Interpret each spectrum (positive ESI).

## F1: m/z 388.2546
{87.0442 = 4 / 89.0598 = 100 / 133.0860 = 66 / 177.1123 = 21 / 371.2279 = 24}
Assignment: Small ions: 133.0860 C6H13O3+, 89.0598 C4H9O2+. No formula scored well. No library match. Observed at 215 s.

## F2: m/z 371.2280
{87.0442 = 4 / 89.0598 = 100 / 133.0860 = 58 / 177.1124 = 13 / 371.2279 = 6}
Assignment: Small ions: 133.0860 C6H13O3+, 89.0598 C4H9O2+. No formula scored well. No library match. Observed at 216 s.

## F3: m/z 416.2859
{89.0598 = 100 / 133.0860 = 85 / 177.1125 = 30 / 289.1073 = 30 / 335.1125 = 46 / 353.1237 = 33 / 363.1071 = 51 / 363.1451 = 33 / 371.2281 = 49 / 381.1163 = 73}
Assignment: Small ions: 133.0860 C6H13O3+, 89.0598 C4H9O2+. No formula scored well. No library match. Observed at 216 s.

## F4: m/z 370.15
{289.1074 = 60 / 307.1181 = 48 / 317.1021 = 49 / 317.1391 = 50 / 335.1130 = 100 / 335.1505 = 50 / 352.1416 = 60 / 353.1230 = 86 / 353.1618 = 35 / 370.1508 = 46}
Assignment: No formula scored well. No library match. Observed at 216 s.

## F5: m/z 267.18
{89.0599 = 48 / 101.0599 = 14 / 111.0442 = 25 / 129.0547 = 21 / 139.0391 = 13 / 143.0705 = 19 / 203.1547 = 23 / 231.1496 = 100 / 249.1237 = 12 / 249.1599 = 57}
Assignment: Small ions: 89.0599 C4H9O2+. No formula scored well. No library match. Observed at 217 s.

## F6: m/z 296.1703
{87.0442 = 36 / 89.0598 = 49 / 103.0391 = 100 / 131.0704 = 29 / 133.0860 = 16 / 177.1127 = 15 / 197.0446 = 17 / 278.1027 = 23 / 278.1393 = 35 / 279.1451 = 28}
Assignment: Small ions: 133.0860 C6H13O3+, 131.0704 C6H11O3+, 103.0391 C4H7O3+, 89.0598 C4H9O2+, 87.0442 C4H7O2+. No formula scored well. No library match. Observed at 218 s.

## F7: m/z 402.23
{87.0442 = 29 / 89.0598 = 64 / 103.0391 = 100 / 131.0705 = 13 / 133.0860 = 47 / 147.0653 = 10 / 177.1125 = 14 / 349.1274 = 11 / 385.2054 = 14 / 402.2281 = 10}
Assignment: Small ions: 147.0653 C6H11O4+, 133.0860 C6H13O3+, 131.0705 C6H11O3+, 103.0391 C4H7O3+, 89.0598 C4H9O2+, 87.0442 C4H7O2+. No formula scored well. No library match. Observed at 218 s.

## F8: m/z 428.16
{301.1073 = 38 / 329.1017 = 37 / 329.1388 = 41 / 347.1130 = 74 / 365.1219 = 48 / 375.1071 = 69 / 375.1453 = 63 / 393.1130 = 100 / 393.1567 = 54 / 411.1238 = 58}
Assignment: Likely metal adduct ion. A better scan would help confirm this. Estimated probability 0.73. Observed at 219 s.

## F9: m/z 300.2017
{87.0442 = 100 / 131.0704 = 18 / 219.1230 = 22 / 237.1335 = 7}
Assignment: Small ions: 87.0442 C4H7O2+. No formula scored well. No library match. Observed at 219 s.

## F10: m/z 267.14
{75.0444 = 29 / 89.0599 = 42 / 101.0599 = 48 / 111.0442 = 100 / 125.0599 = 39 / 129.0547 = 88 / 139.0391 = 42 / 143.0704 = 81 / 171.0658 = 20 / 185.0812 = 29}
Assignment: Small ions: 125.0599 C7H9O2+, 111.0442 C6H7O2+, 101.0599 C5H9O2+, 89.0599 C4H9O2+, 75.0444 C3H7O2+. No formula scored well. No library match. Observed at 219 s.

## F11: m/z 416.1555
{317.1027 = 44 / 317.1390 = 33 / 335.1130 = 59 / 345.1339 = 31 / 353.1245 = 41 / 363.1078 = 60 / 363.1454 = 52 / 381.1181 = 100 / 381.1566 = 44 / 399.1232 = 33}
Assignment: No formula scored well. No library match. Observed at 220 s.

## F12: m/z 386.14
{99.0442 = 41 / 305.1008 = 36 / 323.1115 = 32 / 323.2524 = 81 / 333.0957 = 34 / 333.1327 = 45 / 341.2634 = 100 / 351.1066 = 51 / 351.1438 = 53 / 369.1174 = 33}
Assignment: Likely metal adduct ion. Estimated probability 0.72. Observed at 220 s.

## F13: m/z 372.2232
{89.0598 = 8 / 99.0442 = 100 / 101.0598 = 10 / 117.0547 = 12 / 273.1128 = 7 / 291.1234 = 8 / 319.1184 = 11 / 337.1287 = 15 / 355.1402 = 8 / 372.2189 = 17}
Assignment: Small ions: 117.0547 C5H9O3+, 101.0598 C5H9O2+, 99.0442 C5H7O2+, 89.0598 C4H9O2+. No formula scored well. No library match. Observed at 220 s.

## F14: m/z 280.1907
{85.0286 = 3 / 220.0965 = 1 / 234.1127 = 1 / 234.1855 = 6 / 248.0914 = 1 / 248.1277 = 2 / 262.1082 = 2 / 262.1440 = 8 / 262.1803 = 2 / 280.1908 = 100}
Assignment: Small ions: 85.0286 C4H5O2+. No formula scored well. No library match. Observed at 221 s.

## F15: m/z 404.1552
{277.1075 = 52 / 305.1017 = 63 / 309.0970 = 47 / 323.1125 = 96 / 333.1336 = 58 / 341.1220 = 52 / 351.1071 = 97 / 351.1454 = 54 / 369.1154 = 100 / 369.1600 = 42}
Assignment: No formula scored well. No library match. Observed at 222 s.

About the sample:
Source given for the study: environmental samples
MS platform: Q Exactive
Extract: solid-phase extraction (PPL)
Setting: coral reef, Moorea
Material: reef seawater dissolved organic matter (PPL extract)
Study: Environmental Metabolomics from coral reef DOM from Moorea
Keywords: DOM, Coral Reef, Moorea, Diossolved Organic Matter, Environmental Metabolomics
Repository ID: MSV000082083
